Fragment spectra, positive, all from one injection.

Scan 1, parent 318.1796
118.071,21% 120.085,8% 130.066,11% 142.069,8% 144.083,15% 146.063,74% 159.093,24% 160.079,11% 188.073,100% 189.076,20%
C17H24N3O3+; most likely C17H23N3O3 as [M+H]+. No structure assigned. Some main peaks are unassigned, so the spectrum may be mixed. tR 3.6 min.

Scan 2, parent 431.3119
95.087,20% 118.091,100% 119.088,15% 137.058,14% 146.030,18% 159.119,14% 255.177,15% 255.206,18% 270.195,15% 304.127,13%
The ion is C27H43O4+. This scan alone may not settle the call. Some main peaks are unassigned, so the spectrum may be mixed. tR 4.6 min.

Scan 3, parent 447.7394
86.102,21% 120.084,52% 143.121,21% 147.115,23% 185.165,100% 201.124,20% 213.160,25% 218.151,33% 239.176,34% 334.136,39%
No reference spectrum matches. Formula: undetermined. tR 3.6 min.

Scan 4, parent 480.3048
104.111,10% 125.003,8% 149.098,23% 151.075,11% 161.133,9% [C12H17+] 184.075,100% [C5H15NO4P+] 189.125,15% 206.105,10% 228.047,10% 480.303,10%
C23H47NO7P+; most likely C23H46NO7P as [M+H]+. No structure assigned. Class: Glycerophospholipids. This scan alone may not settle the call. Estimated probability 0.87. tR 5.9 min.

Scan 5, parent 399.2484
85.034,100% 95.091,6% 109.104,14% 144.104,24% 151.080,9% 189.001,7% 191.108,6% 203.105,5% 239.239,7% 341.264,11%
Ion formula probably C23H36NaO4+. This ion alone may not settle the call. Some main peaks are unassigned, so the spectrum may be mixed. tR 7.4 min.

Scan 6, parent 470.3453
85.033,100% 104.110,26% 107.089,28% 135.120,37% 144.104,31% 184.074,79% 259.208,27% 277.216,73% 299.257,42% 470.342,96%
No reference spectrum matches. Formula: undetermined. tR 6.4 min.

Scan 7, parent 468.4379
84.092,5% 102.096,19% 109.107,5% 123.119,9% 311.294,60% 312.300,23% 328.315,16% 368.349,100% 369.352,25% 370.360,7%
The ion is C29H58NO3+. This scan alone may not settle the call. tR 9.1 min.

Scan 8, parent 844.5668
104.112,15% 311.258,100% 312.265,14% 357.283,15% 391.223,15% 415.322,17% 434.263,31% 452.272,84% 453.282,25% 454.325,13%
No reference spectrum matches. Formula: undetermined. tR 6.2 min.

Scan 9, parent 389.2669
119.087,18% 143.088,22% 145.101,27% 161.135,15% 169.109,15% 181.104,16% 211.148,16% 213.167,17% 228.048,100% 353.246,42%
The ion is C24H37O4+. This scan alone may not settle the call. Some main peaks are unassigned, so the spectrum may be mixed. tR 4.5 min.

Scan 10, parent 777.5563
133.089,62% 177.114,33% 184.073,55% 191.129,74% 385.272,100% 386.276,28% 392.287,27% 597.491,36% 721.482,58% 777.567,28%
Ion formula probably C45H79NO7P+. What was isolated is the M+1 isotope of that ion. tR 9.7 min.

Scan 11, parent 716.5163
87.050,13% 89.064,15% 129.098,10% 133.086,31% 147.104,27% [C10H13N+•] 177.119,15% 184.075,100% [C5H15NO4P+] 191.131,12% [C12H17NO+•] 575.500,17% 576.504,17%
Ion formula probably C39H75NO8P+. This scan alone may not settle the call. Estimated probability 0.74. tR 9.1 min.

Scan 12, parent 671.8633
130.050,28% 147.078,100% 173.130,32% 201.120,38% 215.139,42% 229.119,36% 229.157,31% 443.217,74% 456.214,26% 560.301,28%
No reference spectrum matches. Formula: undetermined. Fragments with one fitting formula: 130.050 C5H8NO3+. tR 3.9 min.

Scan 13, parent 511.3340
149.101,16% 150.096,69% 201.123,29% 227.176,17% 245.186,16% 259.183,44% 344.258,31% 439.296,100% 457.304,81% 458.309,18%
Ion formula probably C27H47N2O7+. This scan alone may not settle the call. tR 5.1 min.

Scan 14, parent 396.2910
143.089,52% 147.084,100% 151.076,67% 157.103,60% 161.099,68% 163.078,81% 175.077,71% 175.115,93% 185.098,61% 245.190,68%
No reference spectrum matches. Formula: undetermined. Fragments with one fitting formula: 151.076 C9H11O2+. tR 5.0 min.

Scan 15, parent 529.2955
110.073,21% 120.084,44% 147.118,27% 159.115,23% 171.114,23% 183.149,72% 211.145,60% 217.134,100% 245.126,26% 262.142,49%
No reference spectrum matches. Formula: undetermined. Fragments with one fitting formula: 171.114 C8H15N2O2+, 147.118 C11H15+. tR 4.0 min.

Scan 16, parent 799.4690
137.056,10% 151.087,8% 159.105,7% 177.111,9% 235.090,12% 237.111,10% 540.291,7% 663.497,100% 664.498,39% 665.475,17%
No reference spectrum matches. Formula: undetermined. Fragments with one fitting formula: 151.087 C8H11N2O+. tR 11.4 min.

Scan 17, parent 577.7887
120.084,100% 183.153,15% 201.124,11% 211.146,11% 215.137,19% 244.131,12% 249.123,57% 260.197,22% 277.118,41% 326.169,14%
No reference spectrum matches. Formula: undetermined. tR 3.8 min.

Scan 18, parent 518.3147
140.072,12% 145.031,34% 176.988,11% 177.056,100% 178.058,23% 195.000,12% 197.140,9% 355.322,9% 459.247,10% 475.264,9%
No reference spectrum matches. Formula: undetermined. Mass differences fit C3H9N to 459.247. Fragments with one fitting formula: 140.072 C7H10NO2+. tR 7.5 min.

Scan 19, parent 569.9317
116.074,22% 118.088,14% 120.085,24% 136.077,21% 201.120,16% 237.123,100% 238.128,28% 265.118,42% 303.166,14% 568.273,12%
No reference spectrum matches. Formula: undetermined. Fragments with one fitting formula: 136.077 C8H10NO+. Possible markers: 136.077 (tyrosine immonium). tR 3.9 min.

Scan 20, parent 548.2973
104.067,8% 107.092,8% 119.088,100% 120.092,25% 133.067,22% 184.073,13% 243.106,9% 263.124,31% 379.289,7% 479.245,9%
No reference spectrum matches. Formula: undetermined. tR 8.4 min.

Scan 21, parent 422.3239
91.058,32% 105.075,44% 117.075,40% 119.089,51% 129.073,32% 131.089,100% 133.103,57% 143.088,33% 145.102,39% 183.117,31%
C25H44NO4+; most likely C25H40O4 as [M+NH4]+. No structure assigned. Some main peaks are unassigned, so the spectrum may be mixed. tR 7.9 min.

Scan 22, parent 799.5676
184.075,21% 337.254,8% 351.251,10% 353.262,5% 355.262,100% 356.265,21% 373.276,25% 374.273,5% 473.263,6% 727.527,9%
Ion formula probably C48H79O9+. This scan alone may not settle the call. tR 7.6 min.

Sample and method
Species: Mus musculus
Acquired on: maXis 4G
Study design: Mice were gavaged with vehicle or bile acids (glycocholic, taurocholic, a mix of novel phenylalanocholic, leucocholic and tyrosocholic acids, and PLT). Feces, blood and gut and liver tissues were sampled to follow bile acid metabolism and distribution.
Material: colon
Treatment: taurocholic acid gavage
Extract: methanol-water (7:3)
Study: Bile acids gavage experiment
Repository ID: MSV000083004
